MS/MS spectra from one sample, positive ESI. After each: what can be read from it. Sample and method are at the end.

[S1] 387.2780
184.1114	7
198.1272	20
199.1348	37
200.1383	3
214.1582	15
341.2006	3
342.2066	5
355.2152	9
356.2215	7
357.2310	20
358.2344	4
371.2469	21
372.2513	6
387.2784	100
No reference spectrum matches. Tentative formulas, best first: C27H35N2+ 0.76. Assuming C27H35N2+: assigned ions: 371.2469 C26H31N2+, 357.2310 C25H29N2+, 214.1582 C15H20N+, 198.1272 C14H16N+, 184.1114 C13H14N+. Eluted at 10.6 min.

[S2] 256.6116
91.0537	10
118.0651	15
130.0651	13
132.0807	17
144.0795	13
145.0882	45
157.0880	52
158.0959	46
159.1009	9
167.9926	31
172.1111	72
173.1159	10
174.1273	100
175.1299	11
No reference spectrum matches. No confident formula. Eluted at 10.8 min.

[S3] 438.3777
89.0595	21
133.0855	21
177.1096	3
239.1479	100	C10H23O6+ (loss of C13H29N)
240.1519	6
Likely formula C23H48O6 ([M+NH4]+, ion C23H52NO6+). Likely class: Organooxygen compounds. Eluted at 10.8 min.
Chance of each structure for C23H48O6 [M+NH4]+: 2-[2-[2-[2-(2-tridecoxyethoxy)ethoxy]ethoxy]ethoxy]ethanol, CCCCCCCCCCCCCOCCOCCOCCOCCOCCO 0.13; CCCCCCCCCCCC(C)OCCOCCOCCOCCOCCO (in silico) 0.08; CCCCCCCC(CCCCC)OCCOCCOCCOCCOCCO 0.03; something else 0.76

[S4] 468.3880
45.0336	3
89.0594	37
133.0854	46
169.1937	4	C12H25+
177.1114	26
213.2206	4
221.1369	5
257.2463	16	C16H33O2+
283.1736	36	C12H27O7+ (loss of C12H27N)
301.2720	7
451.3607	100	C24H51O7+ (loss of NH3)
452.3636	25
468.3877	7	C24H54NO7+ precursor
[M+NH4]+ of C24H50O7; probably Hexaethylene glycol monododecyl ether, CCCCCCCCCCCCOCCOCCOCCOCCOCCOCCO or a near isomer. Likely class: Organooxygen compounds. Eluted at 10.5 min.
Chance of each structure for C24H50O7 [M+NH4]+: Hexaethylene glycol monododecyl ether, CCCCCCCCCCCCOCCOCCOCCOCCOCCOCCO 0.70; something else 0.30

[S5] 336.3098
45.0339	4
71.0853	3
85.1005	4
89.0592	58
107.0703	4	C4H11O3+
133.0852	31
151.0957	100	C6H15O4+ (loss of C12H27N)
169.1934	3
319.2822	11	C18H39O4+ (loss of NH3)
[M+NH4]+ of C18H38O4; probably Triethylene Glycol Monododecyl Ether, CCCCCCCCCCCCOCCOCCOCCO or a near isomer. Eluted at 10.5 min.
Chance of each structure for C18H38O4 [M+NH4]+: Triethylene Glycol Monododecyl Ether, CCCCCCCCCCCCOCCOCCOCCO 0.72; 2-[2-[2-(10-methylundecoxy)ethoxy]ethoxy]ethanol, CC(C)CCCCCCCCCOCCOCCOCCO 0.06; 2-[2-[2-(3-methylundecoxy)ethoxy]ethoxy]ethanol, CCCCCCCCC(C)CCOCCOCCOCCO 0.05; 2-[2-[2-(9-methylundecoxy)ethoxy]ethoxy]ethanol, CCC(C)CCCCCCCCOCCOCCOCCO 0.04; 2-[2-[2-(5-methylundecoxy)ethoxy]ethoxy]ethanol, CCCCCCC(C)CCCCOCCOCCOCCO 0.03; something else 0.10

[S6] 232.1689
117.0576	15	C8H7N+•
118.0629	6
130.0654	9	C9H8N+ (loss of C6H14O)
131.0703	7
132.0803	12	C9H10N+ (loss of C6H12O)
143.0724	6
144.0810	20	C10H10N+ (loss of C5H12O)
158.0963	16	C11H12N+ (loss of C4H10O)
174.1270	59	C12H16N+ (loss of C3H6O)
184.1124	6	C13H14N+ (loss of C2H8O)
194.1427	100
199.1325	6
215.1637	6
232.1684	82	C15H22NO+ precursor
The ion is C15H22NO+. Eluted at 10.6 min.

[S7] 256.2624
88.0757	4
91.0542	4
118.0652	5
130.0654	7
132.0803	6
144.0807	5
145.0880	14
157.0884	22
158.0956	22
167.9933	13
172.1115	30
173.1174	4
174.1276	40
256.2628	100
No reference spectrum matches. No confident formula. Low-mass fragments fit 88.0757 C4H10NO+. Eluted at 10.9 min.

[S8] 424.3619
89.0595	43
133.0856	56
151.0965	4
169.1945	5	C12H25+
177.1115	23
195.1221	3
213.2201	5	C14H29O+
239.1478	57	C10H23O6+ (loss of C12H27N)
240.1510	5
257.2464	14
301.2729	4
407.3354	100	C22H47O6+ (loss of NH3)
408.3387	23
409.3417	3
[M+NH4]+ of C22H46O6; probably Laureth-5, CCCCCCCCCCCCOCCOCCOCCOCCOCCO or a near isomer. Eluted at 10.5 min.
Chance of each structure for C22H46O6 [M+NH4]+: Laureth-5, CCCCCCCCCCCCOCCOCCOCCOCCOCCO 0.80; CCCCCCCCC(C)CCOCCOCCOCCOCCOCCO 0.03; something else 0.17

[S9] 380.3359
45.0337	5	C2H5O+
57.0699	3
85.1009	5	C6H13+
89.0593	68
107.0696	4	C4H11O3+
133.0853	68
151.0960	7	C6H15O4+
169.1941	6	C12H25+
177.1108	23
195.1215	100	C8H19O5+ (loss of C12H27N)
196.1247	7
257.2453	6
363.3081	90	C20H43O5+ (loss of NH3)
364.3116	16
[M+NH4]+ of C20H42O5; probably 3,6,9,12-Tetraoxatetracosan-1-ol, CCCCCCCCCCCCOCCOCCOCCOCCO or a near isomer. Likely class: Organooxygen compounds. Eluted at 10.5 min.
Chance of each structure for C20H42O5 [M+NH4]+: 3,6,9,12-Tetraoxatetracosan-1-ol, CCCCCCCCCCCCOCCOCCOCCOCCO 0.81; 2-[2-[2-[2-(3-methylundecoxy)ethoxy]ethoxy]ethoxy]ethanol, CCCCCCCCC(C)CCOCCOCCOCCOCCO 0.06; something else 0.13

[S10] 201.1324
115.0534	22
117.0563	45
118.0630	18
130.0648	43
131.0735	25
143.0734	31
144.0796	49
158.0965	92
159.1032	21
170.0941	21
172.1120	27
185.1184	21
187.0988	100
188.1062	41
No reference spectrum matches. No confident formula. Eluted at 10.6 min.

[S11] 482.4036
89.0596	19
133.0854	15
177.1111	9
283.1740	100	C12H27O7+ (loss of C13H29N)
284.1778	7
Likely formula C25H52O7 ([M+NH4]+, ion C25H56NO7+). Eluted at 10.7 min.
Chance of each structure for C25H52O7 [M+NH4]+: CCCCCCCCCCCCCOCCOCCOCCOCCOCCOCCO 0.24; CCCCCCCCCCCC(C)OCCOCCOCCOCCOCCOCCO (in silico) 0.08; something else 0.68

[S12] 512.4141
85.1009	4
89.0594	43	C4H9O2+
133.0856	40	C6H13O3+
169.1945	3
177.1114	26	C8H17O4+
213.2205	5	C14H29O+
221.1373	7	C10H21O5+
257.2465	17	C16H33O2+
301.2726	12
327.2002	25	C14H31O8+ (loss of C12H27N)
495.3876	100	C26H55O8+ (loss of NH3)
496.3913	30
497.3943	4
512.4137	42	C26H58NO8+ precursor
[M+NH4]+ of C26H54O8; a weak lead is Dodecylheptaglycol, CCCCCCCCCCCCOCCOCCOCCOCCOCCOCCOCCO or something close to it. Likely class: Organooxygen compounds. Eluted at 10.5 min.
Chance of each structure for C26H54O8 [M+NH4]+: Dodecylheptaglycol, CCCCCCCCCCCCOCCOCCOCCOCCOCCOCCOCCO 0.69; something else 0.31

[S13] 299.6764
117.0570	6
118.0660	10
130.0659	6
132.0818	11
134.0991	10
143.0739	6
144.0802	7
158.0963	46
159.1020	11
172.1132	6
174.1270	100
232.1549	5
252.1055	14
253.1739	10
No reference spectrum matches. No confident formula. Eluted at 10.7 min.

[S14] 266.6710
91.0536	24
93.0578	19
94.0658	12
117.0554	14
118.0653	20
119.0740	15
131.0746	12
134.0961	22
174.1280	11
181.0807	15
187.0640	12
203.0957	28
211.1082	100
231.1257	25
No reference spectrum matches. No confident formula. Eluted at 10.9 min.

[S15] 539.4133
71.0853	6	C5H11+
85.1012	12	C6H13+
89.0595	80	C4H9O2+
117.0912	8	C6H13O2+
133.0857	100	C6H13O3+
169.1954	12	C12H25+
177.1113	55	C8H17O4+
213.2196	7
221.1370	10	C10H21O5+
257.2462	22	C16H33O2+
301.2705	11
371.2237	14
495.3893	7	C26H55O8+ (loss of C2H4O)
539.4144	16	C28H59O9+ precursor
[M+H]+ of C28H58O9; a weak lead is Octaethylene glycol monododecyl ether, CCCCCCCCCCCCOCCOCCOCCOCCOCCOCCOCCOCCO or something close to it. Likely class: Organooxygen compounds. Eluted at 10.5 min.
Chance of each structure for C28H58O9 [M+H]+: Octaethylene glycol monododecyl ether, CCCCCCCCCCCCOCCOCCOCCOCCOCCOCCOCCOCCO 0.50; something else 0.50

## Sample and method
Mass spectrometer: ESI-qQTOF Impact II
Sample: method: positive mode UPLC-MS/MS; run type: medium control; extract: ethyl acetate crude extract; medium: A1 medium
Dataset: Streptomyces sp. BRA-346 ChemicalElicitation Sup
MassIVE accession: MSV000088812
